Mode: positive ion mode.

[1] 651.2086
(123.0442,57) [C7H7O2+]
(127.0390,99) [C6H7O3+]
(135.0442,45) [C8H7O2+]
(139.0390,63) [C7H7O3+]
(151.0389,28) [C8H7O3+]
(155.0346,12) [C7H7O4+]
(163.0389,72) [C9H7O3+]
(179.0348,8) [C9H7O4+]
(229.0509,7)
(245.0446,14) [C13H9O5+]
(247.0598,61) [C13H11O5+]
(257.0442,13) [C14H9O5+]
(259.0616,14)
(261.0773,19)
(263.0555,16) [C13H11O6+]
(271.0596,59) [C15H11O5+]
(273.0768,7) [C15H13O5+]
(275.0546,9) [C14H11O6+]
(287.0547,100) [C15H11O6+]
(289.0703,58) [C15H13O6+]
(299.0552,8) [C16H11O6+]
(301.0714,15) [C16H13O6+]
(303.0502,10) [C15H11O7+]
(347.1130,9) [C18H19O7+]
(407.0754,55) [C22H15O8+]
(409.0904,52)
(419.0773,12) [C23H15O8+]
(425.0860,15) [C22H17O9+]
Annotation: Ion C34H35O13+, likely [M+H]+ of C34H34O13; structure open. This scan alone may not settle the call. Elutes at 317 s.

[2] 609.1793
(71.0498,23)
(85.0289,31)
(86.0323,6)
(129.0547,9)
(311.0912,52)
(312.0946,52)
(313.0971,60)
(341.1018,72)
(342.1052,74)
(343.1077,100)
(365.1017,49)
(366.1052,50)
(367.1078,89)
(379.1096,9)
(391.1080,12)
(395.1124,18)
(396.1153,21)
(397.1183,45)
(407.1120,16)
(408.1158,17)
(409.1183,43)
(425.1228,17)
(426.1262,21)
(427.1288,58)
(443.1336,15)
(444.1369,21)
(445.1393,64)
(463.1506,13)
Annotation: Ion formula probably C28H33O15+. This scan alone may not settle the call. Elutes at 305 s.

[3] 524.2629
(111.0443,3)
(124.9557,3)
(137.0595,17) [C8H9O2+]
(203.1794,4) [C15H23+]
(231.1738,6) [C16H23O+]
(249.1844,12) [C16H25O2+]
(277.1797,100) [C17H25O3+]
(277.2096,6)
(295.1909,13) [C17H27O4+]
(336.6585,9)
(351.2168,54) [C20H31O5+ loss of C3H12NO5P]
(383.2426,48) [C21H35O6+ loss of C2H8NO4P]
(455.1822,4)
Annotation: Ion formula probably C23H43NO10P+. Another ion of the same compound would help confirm this. Elutes at 369 s.

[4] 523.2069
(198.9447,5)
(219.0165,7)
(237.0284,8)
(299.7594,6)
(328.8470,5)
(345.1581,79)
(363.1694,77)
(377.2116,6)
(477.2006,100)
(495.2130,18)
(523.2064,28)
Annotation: Mass differences fit CO to 495.2130, CH2O2 to 477.2006. Tentative formulas, best first: C20H35N4O10S+ 0.10. Elutes at 349 s.

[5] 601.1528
(117.8685,2)
(286.8006,2)
(292.8501,2)
(337.7490,2)
(349.0698,7)
(379.0789,8) [C19H16NaO7+]
(433.0892,7) [C22H18NaO8+ loss of C5H12O6]
(435.0756,3)
(451.1006,50) [C22H20NaO9+ loss of C5H10O5]
(469.1108,63) [C22H22NaO10+ loss of C5H8O4]
(481.1100,7) [C23H22NaO10+ loss of C4H8O4]
(572.5555,2)
(601.1528,100) [precursor]
Annotation: Tentatively Swertisin 2''-O-arabinoside, COc1cc2oc(-c3ccc(O)cc3)cc(=O)c2c(O)c1C1OC(CO)C(O)C(O)C1OC1OCC(O)C(O)C1O or a related isomer (C27H30O14, [M+Na]+). Likely class: Flavonoids. Elutes at 300 s.

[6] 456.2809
(57.0343,14) [C3H5O+]
(61.0291,10) [C2H5O2+]
(69.0342,15) [C4H5O+]
(73.0290,49) [C3H5O2+]
(81.0341,3)
(85.0289,100) [C4H5O2+]
(91.0394,7) [C3H7O3+]
(97.0288,61) [C5H5O2+]
(99.0445,4)
(109.0290,7) [C6H5O2+]
(115.0392,53) [C5H7O3+]
(127.0391,51) [C6H7O3+]
(133.0496,18) [C5H9O4+]
(145.0495,97) [C6H9O4+]
(150.0765,5) [C5H12NO4+]
(163.0601,42) [C6H11O5+]
(223.0606,5) [C11H11O5+]
(241.0705,8) [C11H13O6+]
(259.0815,4)
Annotation: Tentatively CCCCCCCCOC1OC(COC2OC(C)C(O)C(O)C2O)C(O)C(O)C1O or a related isomer (C20H38O10, [M+NH4]+). Likely class: Fatty Acyls. Elutes at 348 s.

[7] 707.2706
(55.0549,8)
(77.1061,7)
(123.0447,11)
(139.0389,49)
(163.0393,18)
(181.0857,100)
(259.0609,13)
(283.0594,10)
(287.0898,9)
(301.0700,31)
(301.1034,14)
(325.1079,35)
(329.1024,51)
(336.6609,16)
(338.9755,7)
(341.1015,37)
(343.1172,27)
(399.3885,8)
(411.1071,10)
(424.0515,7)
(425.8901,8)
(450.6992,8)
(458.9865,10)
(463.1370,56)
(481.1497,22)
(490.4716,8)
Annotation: By mass alone: 139.0389 C7H7O3+, 123.0447 C7H7O2+, 55.0549 C4H7+. Elutes at 390 s.

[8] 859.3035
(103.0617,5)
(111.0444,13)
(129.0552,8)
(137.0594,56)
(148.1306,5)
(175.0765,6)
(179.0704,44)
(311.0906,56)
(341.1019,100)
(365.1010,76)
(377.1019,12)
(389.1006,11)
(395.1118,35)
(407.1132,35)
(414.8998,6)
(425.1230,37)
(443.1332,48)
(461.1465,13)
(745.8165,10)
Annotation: By mass alone: 129.0552 C6H9O3+, 111.0444 C6H7O2+. Elutes at 320 s.

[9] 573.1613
(135.0441,7) [C8H7O2+]
(309.0760,7) [C18H13O5+]
(323.0552,7) [C18H11O6+]
(337.0711,5) [C19H13O6+]
(393.0965,3)
(405.0933,3)
(423.1073,100) [C23H19O8+ loss of C5H10O5]
(423.1647,5)
(435.1080,20) [C24H19O8+ loss of C4H10O5]
(449.1225,3)
(453.1177,49) [C24H21O9+ loss of C4H8O4]
(463.1412,6)
(477.1179,67) [C26H21O9+ loss of C2H8O4]
(489.1168,8) [C27H21O9+ loss of CH8O4]
(491.1395,4)
(501.1193,16) [C28H21O9+ loss of H8O4]
(507.1274,19) [C27H23O10+ loss of CH6O3]
(519.1290,19) [C28H23O10+ loss of 3 H2O]
(537.1363,23)
(555.1492,6) [C28H27O12+ loss of H2O]
Annotation: Ion C28H29O13+, likely [M+H]+ of C28H28O13; structure open. Elutes at 335 s.

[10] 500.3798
(57.0343,8) [C3H5O+]
(59.0499,100) [C3H7O+]
(99.0809,3)
(115.0756,5) [C6H11O2+]
(117.0913,71) [C6H13O2+]
(175.1329,27) [C9H19O3+]
(233.1748,8) [C12H25O4+]
(483.3530,4)
Annotation: Likely PPG (8), CC(O)COC(C)COC(C)COC(C)COC(C)COC(C)COC(C)COC(C)CO (C24H50O9, [M+NH4]+). Elutes at 398 s.
Chance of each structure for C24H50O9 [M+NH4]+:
PPG (8), CC(O)COC(C)COC(C)COC(C)COC(C)COC(C)COC(C)COC(C)CO, p=0.72
CC(O)COC(C)COC(C)COC(C)COCC(C)OCC(C)OCC(C)OCC(C)O, p=0.06
other, p=0.22

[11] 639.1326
(121.0262,26) [C5H6NaO2+]
(147.0052,39) [C6H4NaO3+]
(165.0166,3)
(175.0395,4)
(190.9956,4) [C7H4NaO5+]
(207.0652,19) [C11H11O4+]
(209.0057,14) [C7H6NaO6+]
(227.0161,55) [C7H8NaO7+]
(229.0471,57) [C11H10NaO4+]
(247.0575,33) [C11H12NaO5+]
(433.0742,100) [C18H18NaO11+]
(639.1307,8) [precursor]
Annotation: Ion C29H28NaO15+, likely [M+Na]+ of C29H28O15; structure open. Elutes at 351 s.

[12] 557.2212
(163.1434,2)
(195.0631,10) [C8H12NaO4+]
(213.0730,6) [C8H14NaO5+]
(281.0996,26) [C12H18NaO6+]
(299.1101,19) [C12H20NaO7+]
(367.1365,21) [C16H24NaO8+ loss of C8H14O5]
(377.9902,2)
(385.1458,14) [C16H26NaO9+ loss of C8H12O4]
(453.1733,14) [C20H30NaO10+ loss of C4H8O3]
(471.1827,11) [C20H32NaO11+ loss of C4H6O2]
(513.1420,2)
(557.2201,100) [precursor]
Annotation: Likely CC(O)CC(=O)OC(C)CC(=O)OC(C)CC(=O)OC(C)CC(=O)OC(C)CC(=O)OC(C)CC(=O)O (C24H38O13, [M+Na]+). Likely class: Carboxylic acids and derivatives. Elutes at 407 s.
Chance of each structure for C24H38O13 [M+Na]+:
CC(O)CC(=O)OC(C)CC(=O)OC(C)CC(=O)OC(C)CC(=O)OC(C)CC(=O)OC(C)CC(=O)O, p=0.79
other, p=0.21

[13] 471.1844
(55.0436,3)
(70.0556,3)
(130.0760,3)
(195.0634,7) [C8H12NaO4+]
(213.0731,9) [C8H14NaO5+]
(269.9811,4)
(278.0994,4)
(281.1000,29) [C12H18NaO6+ loss of C8H14O5]
(299.1100,17) [C12H20NaO7+ loss of C8H12O4]
(367.1354,17) [C16H24NaO8+ loss of C4H8O3]
(385.1448,19)
(417.4792,4)
(471.1838,100) [precursor]
Annotation: Likely CC(O)CC(=O)OC(C)CC(=O)OC(C)CC(=O)OC(C)CC(=O)OC(C)CC(=O)O (C20H32O11, [M+Na]+). Likely class: Carboxylic acids and derivatives. Elutes at 379 s.
Chance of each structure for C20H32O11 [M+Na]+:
CC(O)CC(=O)OC(C)CC(=O)OC(C)CC(=O)OC(C)CC(=O)OC(C)CC(=O)O, p=0.77
other, p=0.23

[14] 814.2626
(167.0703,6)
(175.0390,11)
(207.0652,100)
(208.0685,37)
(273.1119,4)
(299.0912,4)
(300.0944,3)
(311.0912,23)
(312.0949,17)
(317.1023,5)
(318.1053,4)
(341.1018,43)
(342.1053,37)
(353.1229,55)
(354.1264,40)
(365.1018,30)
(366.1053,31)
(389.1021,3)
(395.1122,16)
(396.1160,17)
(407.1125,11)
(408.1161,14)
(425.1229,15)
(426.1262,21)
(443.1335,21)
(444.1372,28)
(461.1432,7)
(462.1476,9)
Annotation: Ion C40H45O18+, likely [M+H]+ of C40H44O18; structure open. Likely class: Flavonoids. The selected precursor is its M+1 isotope peak. Elutes at 340 s.

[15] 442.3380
(57.0343,6) [C3H5O+]
(59.0499,100) [C3H7O+]
(99.0809,4)
(115.0756,4) [C6H11O2+]
(117.0912,67) [C6H13O2+]
(175.1329,25) [C9H19O3+]
(233.1746,8) [C12H25O4+]
(425.3107,6) [C21H45O8+ loss of NH3]
Annotation: Likely PPG (7), CC(O)COC(C)COC(C)COC(C)COC(C)COC(C)COC(C)CO (C21H44O8, [M+NH4]+). Likely class: Organooxygen compounds. Elutes at 371 s.
Chance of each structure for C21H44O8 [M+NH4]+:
PPG (7), CC(O)COC(C)COC(C)COC(C)COC(C)COC(C)COC(C)CO, p=0.86
CC(O)COCC(C)OCC(C)OCC(C)OCC(C)OCC(C)OCC(C)O, p=0.03
other, p=0.11

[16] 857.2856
(83.0496,8) [C5H7O+]
(111.0443,12) [C6H7O2+]
(129.0551,4) [C6H9O3+]
(137.0596,4)
(145.0285,4) [C9H5O2+]
(177.0546,77) [C10H9O3+]
(205.0490,3)
(219.0651,27) [C12H11O4+]
(243.1020,3)
(251.0914,100) [C13H15O5+]
(287.0916,5) [C16H15O5+]
(311.0911,45) [C18H15O5+]
(341.1021,77) [C19H17O6+]
(351.1230,4)
(361.1290,6) [C19H21O7+]
(365.1019,55) [C21H17O6+]
(377.1018,3)
(389.1021,8) [C23H17O6+]
(395.1128,26) [C22H19O7+]
(397.1492,79) [C19H25O9+]
(407.1125,22) [C23H19O7+]
(425.1231,31) [C23H21O8+]
(443.1335,33) [C23H23O9+]
(461.1451,7) [C23H25O10+]
Annotation: Ion formula probably C40H50NaO19+. Another ion of the same compound would help confirm this. Elutes at 309 s.

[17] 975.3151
(83.0497,4)
(111.0444,5) [C6H7O2+]
(167.0703,6) [C9H11O3+]
(175.0388,12) [C10H7O3+]
(207.0651,100)
(273.1121,3)
(299.0912,6)
(311.0912,39)
(317.1019,4)
(341.1019,99)
(353.1230,47)
(365.1018,33)
(377.1018,15)
(389.1018,4)
(395.1123,28)
(407.1126,22)
(425.1229,30)
(443.1336,29)
(605.1874,6)
Annotation: Ion formula probably C45H52N4NaO19+. Another ion of the same compound would help confirm this. Elutes at 329 s.

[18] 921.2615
(123.0442,64) [C7H7O2+]
(127.0392,67) [C6H7O3+]
(135.0440,31) [C8H7O2+]
(139.0390,55) [C7H7O3+]
(163.0389,100) [C9H7O3+]
(181.0860,54) [C10H13O3+]
(193.0858,22) [C11H13O3+]
(205.0856,16) [C12H13O3+]
(247.0597,89) [C13H11O5+]
(271.0604,42) [C15H11O5+]
(275.0552,13) [C14H11O6+]
(287.0558,23) [C15H11O6+]
(289.0707,39) [C15H13O6+]
(291.0870,36) [C15H15O6+]
(299.0902,41)
(301.0709,52) [C16H13O6+]
(301.1036,14)
(325.1069,22) [C19H17O5+]
(329.1011,28) [C18H17O6+]
(341.1021,94) [C19H17O6+]
(343.1178,36) [C19H19O6+]
(353.1045,13)
(409.0934,27) [C22H17O8+]
(427.1016,15) [C22H19O9+]
(451.1395,13) [C25H23O8+]
(461.1222,64) [C26H21O8+]
(463.1392,63) [C26H23O8+]
(479.1339,28) [C26H23O9+]
Annotation: Ion formula probably C49H45O18+. Elutes at 376 s.

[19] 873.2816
(111.0446,14) [C6H7O2+]
(112.1063,5)
(129.0550,8) [C6H9O3+]
(144.0801,5)
(167.0702,70) [C9H11O3+]
(169.1860,5)
(207.0649,6) [C11H11O4+]
(220.8420,5)
(247.0816,14) [C10H15O7+]
(253.0699,28) [C12H13O6+]
(267.0872,31) [C13H15O6+]
(311.0919,57) [C18H15O5+]
(337.1050,6)
(341.1016,100) [C19H17O6+]
(365.1020,77) [C21H17O6+]
(375.0038,4) [C9H11O16+]
(377.1027,5) [C22H17O6+]
(383.1689,6) [C19H27O8+]
(395.1140,28) [C22H19O7+]
(407.1115,26) [C23H19O7+]
(418.0836,5)
(425.1232,41) [C23H21O8+]
(434.7383,6)
(443.1358,35) [C23H23O9+]
(461.1433,11) [C23H25O10+]
(534.4832,6)
(745.8219,7)
Annotation: Ion C42H49O20+, likely [M+H]+ of C42H48O20; structure open. Elutes at 355 s.

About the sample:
Species: Anthurium andraeanum
Instrument: Orbitrap Fusion
This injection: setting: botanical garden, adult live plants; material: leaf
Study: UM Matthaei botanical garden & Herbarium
